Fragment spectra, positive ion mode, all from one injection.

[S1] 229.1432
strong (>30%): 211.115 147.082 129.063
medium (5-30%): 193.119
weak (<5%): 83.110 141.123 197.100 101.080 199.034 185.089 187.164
Tentative composition C12H21O4+. This scan alone may not settle the call. Some main peaks are unassigned, so the spectrum may be mixed. Retention time: 520 s.

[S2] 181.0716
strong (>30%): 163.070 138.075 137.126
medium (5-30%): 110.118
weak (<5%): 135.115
Tentative composition C7H9N4O2+. This scan alone may not settle the call. Some main peaks are unassigned, so the spectrum may be mixed. Retention time: 520 s.

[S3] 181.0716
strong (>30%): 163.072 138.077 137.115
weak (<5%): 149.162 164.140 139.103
Ion formula C7H9N4O2+; adduct and structure open. This scan alone may not settle the call. Some main peaks are unassigned, so the spectrum may be mixed. Retention time: 521 s.

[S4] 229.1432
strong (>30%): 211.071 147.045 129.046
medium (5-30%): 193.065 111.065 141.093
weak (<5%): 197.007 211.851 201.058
Tentative composition C12H21O4+. This scan alone may not settle the call. Some main peaks are unassigned, so the spectrum may be mixed. Retention time: 521 s.

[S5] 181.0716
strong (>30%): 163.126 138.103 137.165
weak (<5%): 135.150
Tentative composition C7H9N4O2+. This scan alone may not settle the call. Some main peaks are unassigned, so the spectrum may be mixed. Retention time: 521 s.

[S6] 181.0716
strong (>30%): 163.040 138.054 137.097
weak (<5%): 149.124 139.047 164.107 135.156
Tentative composition C7H9N4O2+. This scan alone may not settle the call. Some main peaks are unassigned, so the spectrum may be mixed. Retention time: 522 s.

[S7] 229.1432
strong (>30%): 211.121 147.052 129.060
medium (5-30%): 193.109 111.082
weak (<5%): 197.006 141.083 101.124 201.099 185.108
Tentative composition C12H21O4+. This scan alone may not settle the call. Some main peaks are unassigned, so the spectrum may be mixed. Retention time: 522 s.

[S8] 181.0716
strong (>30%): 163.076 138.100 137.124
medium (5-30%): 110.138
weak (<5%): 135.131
Tentative composition C7H9N4O2+. This scan alone may not settle the call. Some main peaks are unassigned, so the spectrum may be mixed. Retention time: 522 s.

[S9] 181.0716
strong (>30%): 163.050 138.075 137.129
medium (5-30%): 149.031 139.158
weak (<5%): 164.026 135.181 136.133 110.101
Tentative composition C7H9N4O2+. This scan alone may not settle the call. Some main peaks are unassigned, so the spectrum may be mixed. Retention time: 523 s.

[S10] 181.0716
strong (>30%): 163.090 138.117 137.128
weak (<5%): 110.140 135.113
Ion formula C7H9N4O2+; adduct and structure open. This scan alone may not settle the call. Some main peaks are unassigned, so the spectrum may be mixed. Retention time: 523 s.

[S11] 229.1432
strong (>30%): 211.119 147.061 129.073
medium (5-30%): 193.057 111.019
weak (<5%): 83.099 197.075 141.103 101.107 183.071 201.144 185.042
Ion formula C12H21O4+; adduct and structure open. This scan alone may not settle the call. Some main peaks are unassigned, so the spectrum may be mixed. Retention time: 524 s.

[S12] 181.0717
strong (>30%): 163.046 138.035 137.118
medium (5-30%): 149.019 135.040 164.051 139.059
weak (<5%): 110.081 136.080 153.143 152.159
Tentative composition C7H9N4O2+. This scan alone may not settle the call. Some main peaks are unassigned, so the spectrum may be mixed. Retention time: 525 s.

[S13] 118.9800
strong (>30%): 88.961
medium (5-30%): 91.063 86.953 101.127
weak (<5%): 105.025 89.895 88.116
Likely inorganic or metal-containing ion. This scan alone may not settle the call. Confidence 0.78. Retention time: 525 s.

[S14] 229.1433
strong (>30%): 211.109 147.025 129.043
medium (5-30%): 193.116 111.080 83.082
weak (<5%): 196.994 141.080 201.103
Tentative composition C12H21O4+. This scan alone may not settle the call. Some main peaks are unassigned, so the spectrum may be mixed. Retention time: 525 s.

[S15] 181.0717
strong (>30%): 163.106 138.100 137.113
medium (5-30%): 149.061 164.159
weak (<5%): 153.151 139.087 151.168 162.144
Ion formula C7H9N4O2+; adduct and structure open. This scan alone may not settle the call. Some main peaks are unassigned, so the spectrum may be mixed. Retention time: 526 s.

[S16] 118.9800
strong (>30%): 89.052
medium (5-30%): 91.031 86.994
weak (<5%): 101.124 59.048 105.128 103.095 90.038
Likely inorganic or metal-containing ion. This scan alone may not settle the call. Confidence 0.78. Retention time: 526 s.

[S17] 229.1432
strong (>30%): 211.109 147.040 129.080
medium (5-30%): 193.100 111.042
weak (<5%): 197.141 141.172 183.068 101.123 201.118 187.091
Ion formula C12H21O4+; adduct and structure open. This scan alone may not settle the call. Some main peaks are unassigned, so the spectrum may be mixed. Retention time: 526 s.

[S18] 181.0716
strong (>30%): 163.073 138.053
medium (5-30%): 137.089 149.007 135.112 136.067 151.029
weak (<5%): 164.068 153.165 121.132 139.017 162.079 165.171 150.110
Tentative composition C7H9N4O2+. This scan alone may not settle the call. Some main peaks are unassigned, so the spectrum may be mixed. Retention time: 527 s.

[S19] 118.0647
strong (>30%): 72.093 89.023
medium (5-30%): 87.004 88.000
Tentative composition C8H8N+. This scan alone may not settle the call. Some main peaks are unassigned, so the spectrum may be mixed. Retention time: 534 s.

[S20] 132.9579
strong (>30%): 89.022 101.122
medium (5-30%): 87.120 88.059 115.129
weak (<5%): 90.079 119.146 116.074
Likely inorganic or metal-containing ion. This scan alone may not settle the call. Confidence 0.58. Retention time: 538 s.

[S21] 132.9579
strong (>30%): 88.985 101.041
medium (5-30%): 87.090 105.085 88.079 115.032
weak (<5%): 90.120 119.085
Likely inorganic or metal-containing ion. This scan alone may not settle the call. Confidence 0.66. Retention time: 539 s.

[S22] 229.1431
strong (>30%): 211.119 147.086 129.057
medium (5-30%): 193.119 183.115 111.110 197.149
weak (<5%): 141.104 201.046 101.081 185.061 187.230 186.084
Tentative composition C12H21O4+. This scan alone may not settle the call. Some main peaks are unassigned, so the spectrum may be mixed. Retention time: 539 s.

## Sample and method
Sample origin: Homo sapiens
Acquired on: LTQ Orbitrap Velos (Thermo Scientific)
Material: maternal plasma
Study: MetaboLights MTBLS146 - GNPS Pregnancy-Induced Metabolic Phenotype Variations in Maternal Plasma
